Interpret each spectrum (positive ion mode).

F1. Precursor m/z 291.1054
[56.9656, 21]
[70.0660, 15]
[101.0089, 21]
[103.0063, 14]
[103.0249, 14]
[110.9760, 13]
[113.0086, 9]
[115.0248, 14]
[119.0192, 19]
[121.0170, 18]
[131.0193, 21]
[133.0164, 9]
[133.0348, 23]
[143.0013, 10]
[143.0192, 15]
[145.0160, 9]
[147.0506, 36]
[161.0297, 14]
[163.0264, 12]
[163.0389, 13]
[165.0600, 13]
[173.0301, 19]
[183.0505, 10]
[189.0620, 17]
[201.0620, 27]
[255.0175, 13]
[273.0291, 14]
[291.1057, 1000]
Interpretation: Formula: undetermined. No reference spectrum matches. Collision energy 27.5.

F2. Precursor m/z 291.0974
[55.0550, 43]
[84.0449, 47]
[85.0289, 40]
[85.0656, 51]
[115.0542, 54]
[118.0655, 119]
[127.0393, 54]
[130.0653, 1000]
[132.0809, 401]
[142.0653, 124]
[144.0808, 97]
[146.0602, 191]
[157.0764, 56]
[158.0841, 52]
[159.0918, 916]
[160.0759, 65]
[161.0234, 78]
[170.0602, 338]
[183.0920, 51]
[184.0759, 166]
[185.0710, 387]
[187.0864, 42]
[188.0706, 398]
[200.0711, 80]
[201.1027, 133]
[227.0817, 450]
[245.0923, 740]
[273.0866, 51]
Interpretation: Tentatively Malonyltryptophan, O=C(O)CC(=O)NC(Cc1c[nH]c2ccccc12)C(=O)O (C14H14N2O5, [M+H]+). Likely class: Carboxylic acids and derivatives. Estimated probability 0.68. Collision energy 27.5.
Possible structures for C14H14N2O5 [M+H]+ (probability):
  Malonyltryptophan, O=C(O)CC(=O)NC(Cc1c[nH]c2ccccc12)C(=O)O 68%
  not listed 32%
Peak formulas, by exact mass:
  55.0550 = C4H7+
  84.0449 = C4H6NO+
  85.0289 = C4H5O2+
  85.0656 = C5H9O+
  115.0542 = C9H7+
  118.0655 = C8H8N+
  127.0393 = C6H7O3+
  130.0653 = C9H8N+
  132.0809 = C9H10N+
  142.0653 = C10H8N+
  144.0808 = C10H10N+
  146.0602 = C9H8NO+
  157.0764 = C10H9N2+
  159.0918 = C10H11N2+
  160.0759 = C10H10NO+
  161.0234 = C9H5O3+
  170.0602 = C11H8NO+
  183.0920 = C12H11N2+
  184.0759 = C12H10NO+
  185.0710 = C11H9N2O+
  187.0864 = C11H11N2O+
  188.0706 = C11H10NO2+
  200.0711 = C12H10NO2+
  201.1027 = C12H13N2O+
  227.0817 = C13H11N2O2+
  245.0923 = C13H13N2O3+
  273.0866 = C14H13N2O4+

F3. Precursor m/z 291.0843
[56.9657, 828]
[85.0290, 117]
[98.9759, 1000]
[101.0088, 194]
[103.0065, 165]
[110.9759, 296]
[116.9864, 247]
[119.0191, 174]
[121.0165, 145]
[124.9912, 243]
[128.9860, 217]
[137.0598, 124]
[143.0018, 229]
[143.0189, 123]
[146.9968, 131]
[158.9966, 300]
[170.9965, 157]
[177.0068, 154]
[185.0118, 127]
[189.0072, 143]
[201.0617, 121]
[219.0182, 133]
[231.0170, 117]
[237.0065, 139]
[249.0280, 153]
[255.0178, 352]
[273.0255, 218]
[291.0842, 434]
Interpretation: Likely calcium adduct ion: CaC7H20N2O6Na+. Estimated probability 0.65. Collision energy 27.5.

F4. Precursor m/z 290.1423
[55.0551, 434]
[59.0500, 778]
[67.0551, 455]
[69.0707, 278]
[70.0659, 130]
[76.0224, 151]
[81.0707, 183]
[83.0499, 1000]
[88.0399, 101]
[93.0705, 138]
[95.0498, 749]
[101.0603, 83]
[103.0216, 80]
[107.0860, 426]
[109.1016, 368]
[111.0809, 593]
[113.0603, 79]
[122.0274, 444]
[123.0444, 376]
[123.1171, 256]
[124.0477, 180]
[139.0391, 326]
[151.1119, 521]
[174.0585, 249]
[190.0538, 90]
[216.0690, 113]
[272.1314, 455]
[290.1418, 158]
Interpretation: C13H24NO4S+; most likely C13H23NO4S as [M+H]+. No structure assigned. Estimated probability 0.71. Collision energy 27.5.
Peak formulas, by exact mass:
  55.0551 = C4H7+
  59.0500 = C3H7O+
  67.0551 = C5H7+
  69.0707 = C5H9+
  70.0659 = C4H8N+
  76.0224 = C2H6NS+
  81.0707 = C6H9+
  83.0499 = C5H7O+
  88.0399 = C3H6NO2+
  93.0705 = C7H9+
  95.0498 = C6H7O+
  101.0603 = C5H9O2+
  103.0216 = C4H7OS+
  107.0860 = C8H11+
  109.1016 = C8H13+
  111.0809 = C7H11O+
  113.0603 = C6H9O2+
  122.0274 = C3H8NO2S+
  123.0444 = C7H7O2+
  123.1171 = C9H15+
  139.0391 = C7H7O3+
  151.1119 = C10H15O+
  174.0585 = C7H12NO2S+
  190.0538 = C7H12NO3S+
  216.0690 = C9H14NO3S+
  272.1314 = C13H22NO3S+
  290.1418 = C13H24NO4S+ precursor

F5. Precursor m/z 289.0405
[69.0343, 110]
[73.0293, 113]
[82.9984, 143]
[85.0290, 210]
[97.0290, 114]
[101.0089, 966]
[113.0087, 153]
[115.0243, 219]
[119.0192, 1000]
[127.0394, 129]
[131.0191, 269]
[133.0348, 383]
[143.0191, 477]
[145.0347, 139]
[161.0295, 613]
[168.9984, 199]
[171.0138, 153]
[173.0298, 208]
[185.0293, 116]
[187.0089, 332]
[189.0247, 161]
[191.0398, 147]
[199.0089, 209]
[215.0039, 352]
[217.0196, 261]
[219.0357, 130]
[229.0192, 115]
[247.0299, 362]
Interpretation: Precursor loses C2H2O to 247.0299, C2H4O2 to 229.0192, C6H8O6 to 113.0087. By mass alone: 85.0290 C4H5O2+. Formula: undetermined. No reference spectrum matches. Collision energy 27.5.

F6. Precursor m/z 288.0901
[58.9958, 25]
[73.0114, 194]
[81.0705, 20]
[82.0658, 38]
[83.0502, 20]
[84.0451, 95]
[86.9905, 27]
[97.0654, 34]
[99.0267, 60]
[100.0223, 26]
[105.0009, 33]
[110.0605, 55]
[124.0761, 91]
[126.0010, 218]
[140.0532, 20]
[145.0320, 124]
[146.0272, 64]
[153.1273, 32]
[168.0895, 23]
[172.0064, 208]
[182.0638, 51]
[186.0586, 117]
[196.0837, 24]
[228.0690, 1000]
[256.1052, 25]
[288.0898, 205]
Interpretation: C12H18NO5S+; most likely C12H17NO5S as [M+H]+. No structure assigned. Estimated probability 0.83. Collision energy 27.5.
Peak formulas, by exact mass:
  73.0114 = C3H5S+
  84.0451 = C4H6NO+
  99.0267 = C5H7S+
  110.0605 = C6H8NO+
  124.0761 = C7H10NO+
  126.0010 = C5H4NOS+
  145.0320 = C6H9O2S+
  146.0272 = C5H8NO2S+
  172.0064 = C6H6NO3S+
  182.0638 = C9H12NOS+
  186.0586 = C8H12NO2S+
  228.0690 = C10H14NO3S+
  288.0898 = C12H18NO5S+ precursor

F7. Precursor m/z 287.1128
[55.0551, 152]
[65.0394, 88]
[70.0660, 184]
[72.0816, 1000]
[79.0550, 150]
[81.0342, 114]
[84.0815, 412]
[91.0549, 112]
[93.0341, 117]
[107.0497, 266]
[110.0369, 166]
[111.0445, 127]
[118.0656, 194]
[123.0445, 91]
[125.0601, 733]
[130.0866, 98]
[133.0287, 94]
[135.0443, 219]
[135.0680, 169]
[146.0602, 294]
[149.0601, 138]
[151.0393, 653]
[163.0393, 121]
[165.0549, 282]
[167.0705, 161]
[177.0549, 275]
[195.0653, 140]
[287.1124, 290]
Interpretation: Precursor loses C6H10O5 to 125.0601, C6H12O6 to 107.0497. By mass alone: 130.0866 C6H12NO2+, 125.0601 C7H9O2+, 123.0445 C7H7O2+, 118.0656 C8H8N+, 111.0445 C6H7O2+, 107.0497 C7H7O+, 93.0341 C6H5O+. Formula: undetermined. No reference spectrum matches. Collision energy 27.5.

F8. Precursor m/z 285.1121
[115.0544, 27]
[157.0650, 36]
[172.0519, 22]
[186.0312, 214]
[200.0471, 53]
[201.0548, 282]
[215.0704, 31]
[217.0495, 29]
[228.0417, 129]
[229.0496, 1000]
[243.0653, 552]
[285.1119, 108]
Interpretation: Tentatively 4-methoxy-6-(2-methylbut-3-en-2-yl)furo[3,2-g]chromen-7-one, C=CC(C)(C)c1cc2c(OC)c3ccoc3cc2oc1=O (C17H16O4, [M+H]+). Likely class: Coumarins and derivatives. Estimated probability 0.56. Collision energy 27.5.
Possible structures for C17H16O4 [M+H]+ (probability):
  4-methoxy-6-(2-methylbut-3-en-2-yl)furo[3,2-g]chromen-7-one, C=CC(C)(C)c1cc2c(OC)c3ccoc3cc2oc1=O 56%
  not listed 44%
Peak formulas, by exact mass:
  186.0312 = C11H6O3+•
  201.0548 = C12H9O3+
  228.0417 = C13H8O4+•
  229.0496 = C13H9O4+
  243.0653 = C14H11O4+
  285.1119 = C17H17O4+ precursor

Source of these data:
Study organism: Ficus carica
MS platform: Q Exactive
Title: Reference metabolome of Ficus carica, several tissues, redundant spectra removed
